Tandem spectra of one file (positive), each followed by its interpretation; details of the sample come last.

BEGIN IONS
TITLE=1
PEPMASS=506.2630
105.0714 8
140.0543 10 C3H10NO5+
233.0856 9
276.1126 23 C17H14N3O+
303.0077 9
311.1986 10
331.1817 16 C22H23N2O+
332.1852 8
373.2287 8 C25H29N2O+
391.1881 12
450.2995 10
458.2380 11 C26H33N3NaO3+
464.2126 8 C24H31N3NaO5+
474.2413 15
475.2371 9
488.2520 18 C27H35N3NaO4+
490.2643 8
506.2630 100
END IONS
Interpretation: Ion C27H37N3NaO5+, likely [M+Na]+ of C27H37N3O5; structure open. Another ion of the same compound would help confirm this. tR 3.4 min.

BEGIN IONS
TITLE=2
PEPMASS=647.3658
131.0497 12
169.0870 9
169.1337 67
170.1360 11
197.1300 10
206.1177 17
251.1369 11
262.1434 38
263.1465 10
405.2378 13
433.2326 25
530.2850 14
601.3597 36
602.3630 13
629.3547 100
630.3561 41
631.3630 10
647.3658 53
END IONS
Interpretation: Mass differences fit H2O to 629.3547, CH2O2 to 601.3597. tR 3.5 min.

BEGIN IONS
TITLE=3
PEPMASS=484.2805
254.1766 11 C14H24NO3+
267.1470 10 C14H21NO4+•
281.1658 12 C18H21N2O+
282.1721 21 C18H22N2O+•
283.1787 9 C18H23N2O+
284.1371 21 C13H20N2O5+•
326.1844 8 C19H24N3O2+
341.2100 9 C22H29O3+
365.2229 21 C23H29N2O2+
366.2246 9
369.2538 8 C23H33N2O2+
397.2466 24 C24H33N2O3+
440.2881 10 C26H38N3O3+
456.2859 100 C26H38N3O4+
457.2888 26
466.2672 10 C27H36N3O4+
482.2590 14
484.2797 18 C27H38N3O5+ (precursor)
END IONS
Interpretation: Ion C27H38N3O5+, likely [M+H]+ of C27H37N3O5; structure open. tR 3.4 min.

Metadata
Source: Cyanobacteria
MS platform: maXis
Study: Cyanobacteria Plate 32 33 34
Tags: cyanobacterial extracts
